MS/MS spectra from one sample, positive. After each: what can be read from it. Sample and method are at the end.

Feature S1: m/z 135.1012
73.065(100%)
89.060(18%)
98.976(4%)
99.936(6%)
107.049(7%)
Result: Likely 2-(2-Ethoxyethoxy)ethanol, CCOCCOCCO (C6H14O3, [M+H]+). Class: Organooxygen compounds. This scan alone may not settle the call. Estimated probability 0.74. It comes off at 1.4 min.
Peak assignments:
- m/z 73.065 C4H9O+ from *CCOCC
- m/z 89.060 C4H9O2+ loss of C2H6O
Structure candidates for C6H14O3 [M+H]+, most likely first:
- 2-(2-Ethoxyethoxy)ethanol, CCOCCOCCO: 74%
- something else: 26%

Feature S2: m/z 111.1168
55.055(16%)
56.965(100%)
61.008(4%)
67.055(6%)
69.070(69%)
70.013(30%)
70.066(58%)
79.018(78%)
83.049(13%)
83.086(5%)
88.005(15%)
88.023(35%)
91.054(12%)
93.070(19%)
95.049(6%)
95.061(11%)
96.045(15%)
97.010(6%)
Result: Precursor loses C3H6 to 69.070, C4H8 to 55.055. By mass alone: 83.086 C6H11+, 69.070 C5H9+, 67.055 C5H7+, 55.055 C4H7+. No confident formula. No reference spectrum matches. It comes off at 1.4 min.

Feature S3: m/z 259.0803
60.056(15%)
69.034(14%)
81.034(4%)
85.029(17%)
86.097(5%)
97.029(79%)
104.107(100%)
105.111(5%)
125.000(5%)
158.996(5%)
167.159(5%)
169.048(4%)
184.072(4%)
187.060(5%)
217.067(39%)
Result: Composition C11H15O7+; not identified further. This scan alone may not settle the call. Much of the strong signal is not assigned to this ion. It comes off at 1.5 min.

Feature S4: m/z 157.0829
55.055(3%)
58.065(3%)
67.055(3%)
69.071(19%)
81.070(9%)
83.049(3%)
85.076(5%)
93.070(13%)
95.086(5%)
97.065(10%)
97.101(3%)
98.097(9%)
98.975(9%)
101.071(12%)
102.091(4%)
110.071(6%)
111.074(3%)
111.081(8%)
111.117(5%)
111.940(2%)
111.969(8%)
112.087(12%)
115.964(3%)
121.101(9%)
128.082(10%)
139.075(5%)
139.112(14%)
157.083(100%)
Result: By mass alone: 101.071 C4H9N2O+, 85.076 C4H9N2+, 83.049 C5H7O+. No confident formula. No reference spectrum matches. It comes off at 1.5 min.

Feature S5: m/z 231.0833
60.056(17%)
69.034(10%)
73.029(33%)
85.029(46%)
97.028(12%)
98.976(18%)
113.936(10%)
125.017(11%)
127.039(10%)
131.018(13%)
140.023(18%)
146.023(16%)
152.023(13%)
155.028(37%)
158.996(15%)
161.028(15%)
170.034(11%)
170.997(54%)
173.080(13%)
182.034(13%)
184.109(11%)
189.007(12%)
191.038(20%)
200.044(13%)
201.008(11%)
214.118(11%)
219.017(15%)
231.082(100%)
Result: By mass alone: 73.029 C3H5O2+, 69.034 C4H5O+. No confident formula. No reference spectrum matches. It comes off at 1.5 min.

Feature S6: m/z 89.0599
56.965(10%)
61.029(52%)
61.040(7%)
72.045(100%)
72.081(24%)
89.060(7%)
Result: Composition C4H9O2+; not identified further. This scan alone may not settle the call. Much of the strong signal is not assigned to this ion. It comes off at 1.6 min.

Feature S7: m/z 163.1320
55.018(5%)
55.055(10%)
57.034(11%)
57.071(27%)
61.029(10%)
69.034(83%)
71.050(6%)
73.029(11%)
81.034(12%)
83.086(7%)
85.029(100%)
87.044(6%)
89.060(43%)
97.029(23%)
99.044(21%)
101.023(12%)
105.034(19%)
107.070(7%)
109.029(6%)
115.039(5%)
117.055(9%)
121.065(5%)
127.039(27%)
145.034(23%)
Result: C8H19O3+; most likely C8H18O3 as [M+H]+. No structure assigned. It comes off at 1.6 min.

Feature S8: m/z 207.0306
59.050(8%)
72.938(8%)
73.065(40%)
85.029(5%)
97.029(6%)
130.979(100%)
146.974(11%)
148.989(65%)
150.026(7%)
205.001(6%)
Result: Probably not a sample metabolite as such: iron adduct ion, FeC6H15O4+. Estimated probability 0.92. It comes off at 1.6 min.

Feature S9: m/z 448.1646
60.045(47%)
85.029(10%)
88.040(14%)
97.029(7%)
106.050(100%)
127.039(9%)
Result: Ranked ion formulas (unconfirmed): C15H30NO14+ (score 0.78, explains 75%); C28H22N3O3+ (score 0.09, explains 75%). Assuming C15H30NO14+: fragments: 127.039 C6H7O3+, 97.029 C5H5O2+, 85.029 C4H5O2+. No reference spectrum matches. It comes off at 1.6 min.

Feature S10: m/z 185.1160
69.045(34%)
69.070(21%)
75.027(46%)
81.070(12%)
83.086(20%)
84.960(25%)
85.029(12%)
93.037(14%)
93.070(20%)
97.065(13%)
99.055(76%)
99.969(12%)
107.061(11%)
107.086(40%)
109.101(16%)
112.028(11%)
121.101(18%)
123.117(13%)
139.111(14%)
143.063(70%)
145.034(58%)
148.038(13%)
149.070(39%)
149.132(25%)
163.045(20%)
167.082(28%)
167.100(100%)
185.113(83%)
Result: Precursor loses CH2O2 to 139.111, CH2O2 + H2O to 121.101. By mass alone: 123.117 C9H15+, 121.101 C9H13+, 109.101 C8H13+, 107.086 C8H11+, 97.065 C6H9O+, 93.070 C7H9+, 85.029 C4H5O2+, 83.086 C6H11+, 81.070 C6H9+, 69.070 C5H9+. No confident formula. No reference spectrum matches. It comes off at 1.6 min.

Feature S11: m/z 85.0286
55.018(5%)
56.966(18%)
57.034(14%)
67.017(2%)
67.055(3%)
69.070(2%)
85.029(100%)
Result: Composition C4H5O2+; not identified further. This scan alone may not settle the call. It comes off at 1.7 min.

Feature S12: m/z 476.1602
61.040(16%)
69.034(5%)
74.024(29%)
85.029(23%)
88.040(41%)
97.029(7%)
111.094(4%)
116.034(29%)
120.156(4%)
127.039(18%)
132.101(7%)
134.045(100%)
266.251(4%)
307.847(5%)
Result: By mass alone: 127.039 C6H7O3+, 116.034 C4H6NO3+, 97.029 C5H5O2+, 88.040 C3H6NO2+, 85.029 C4H5O2+, 74.024 C2H4NO2+. No confident formula. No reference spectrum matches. It comes off at 1.7 min.

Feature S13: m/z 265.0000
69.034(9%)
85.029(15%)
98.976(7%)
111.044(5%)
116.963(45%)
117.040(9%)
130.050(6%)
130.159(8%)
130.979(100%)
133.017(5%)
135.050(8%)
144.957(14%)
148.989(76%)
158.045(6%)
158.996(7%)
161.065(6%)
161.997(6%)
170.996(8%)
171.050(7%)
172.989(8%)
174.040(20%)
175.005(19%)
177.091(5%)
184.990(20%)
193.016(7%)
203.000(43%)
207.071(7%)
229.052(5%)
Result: Probably not a sample metabolite as such: iron adduct ion, FeC7H13O7+. Estimated probability 0.78. It comes off at 1.7 min.

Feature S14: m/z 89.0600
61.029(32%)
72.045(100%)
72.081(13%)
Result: Composition C4H9O2+; not identified further. This scan alone may not settle the call. Much of the strong signal is not assigned to this ion. It comes off at 1.7 min.

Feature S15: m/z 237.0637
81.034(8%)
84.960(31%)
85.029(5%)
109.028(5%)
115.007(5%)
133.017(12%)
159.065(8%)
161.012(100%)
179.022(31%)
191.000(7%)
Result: Probably not a sample metabolite as such: calcium adduct ion, CaC7H17O6+. Estimated probability 0.95. It comes off at 1.7 min.

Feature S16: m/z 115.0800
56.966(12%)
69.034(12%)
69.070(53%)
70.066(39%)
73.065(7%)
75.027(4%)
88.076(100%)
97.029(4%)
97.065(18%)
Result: No confident formula. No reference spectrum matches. It comes off at 1.7 min.

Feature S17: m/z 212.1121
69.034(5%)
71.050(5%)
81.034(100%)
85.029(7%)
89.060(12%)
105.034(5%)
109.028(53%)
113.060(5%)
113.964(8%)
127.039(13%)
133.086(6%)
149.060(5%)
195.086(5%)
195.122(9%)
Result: [M+NH4]+ of C7H14O6; probably Quebrachitol, COC1C(O)C(O)C(O)C(O)C1O or a near isomer. Estimated probability 0.75. It comes off at 1.8 min.
Peak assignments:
- m/z 69.034 C4H5O+
- m/z 71.050 C4H7O+
- m/z 81.034 C5H5O+
- m/z 85.029 C4H5O2+
- m/z 89.060 C4H9O2+
- m/z 105.034 C7H5O+
- m/z 109.028 C6H5O2+
- m/z 113.060 C6H9O2+ loss of CH9NO4
- m/z 127.039 C6H7O3+ loss of CH11NO3
- m/z 133.086 C6H13O3+ loss of CH5NO3
- m/z 195.086 C7H15O6+ loss of NH3
Structure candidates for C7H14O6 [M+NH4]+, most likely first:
- Quebrachitol, COC1C(O)C(O)C(O)C(O)C1O: 41%
- something else: 59%

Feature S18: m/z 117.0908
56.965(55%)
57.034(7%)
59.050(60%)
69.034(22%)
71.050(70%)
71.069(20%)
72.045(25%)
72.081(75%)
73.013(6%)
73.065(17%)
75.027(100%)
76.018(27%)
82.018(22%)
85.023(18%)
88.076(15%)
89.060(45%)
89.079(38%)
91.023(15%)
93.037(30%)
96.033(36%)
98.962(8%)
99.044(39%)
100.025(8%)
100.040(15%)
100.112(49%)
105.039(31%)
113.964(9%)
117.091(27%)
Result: Best ion formula, uncertain: C6H13O2+. Much of the strong signal is not assigned to this ion. It comes off at 1.8 min.

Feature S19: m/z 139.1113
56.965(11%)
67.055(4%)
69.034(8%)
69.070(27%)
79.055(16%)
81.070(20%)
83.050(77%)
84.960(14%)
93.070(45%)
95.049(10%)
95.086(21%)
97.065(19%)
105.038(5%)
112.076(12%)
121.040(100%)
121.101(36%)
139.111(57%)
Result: Composition C9H15O+; not identified further. Estimated probability 1.00. It comes off at 1.8 min.
Peak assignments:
- m/z 67.055 C5H7+ loss of C4H8O
- m/z 69.034 C4H5O+ loss of C5H10
- m/z 69.070 C5H9+ loss of C4H6O
- m/z 79.055 C6H7+ loss of C3H8O
- m/z 81.070 C6H9+ loss of C3H6O
- m/z 83.050 C5H7O+ loss of C4H8
- m/z 93.070 C7H9+ loss of C2H6O
- m/z 95.049 C6H7O+ loss of C3H8
- m/z 95.086 C7H11+ loss of C2H4O
- m/z 97.065 C6H9O+ loss of C3H6
- m/z 121.101 C9H13+ loss of H2O
- m/z 139.111 C9H15O+ (precursor)

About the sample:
The study covers: Bacteria, Fungi
Mass spectrometer: Q Exactive Plus
Setting: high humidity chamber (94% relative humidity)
Material: building material coupon swab
Data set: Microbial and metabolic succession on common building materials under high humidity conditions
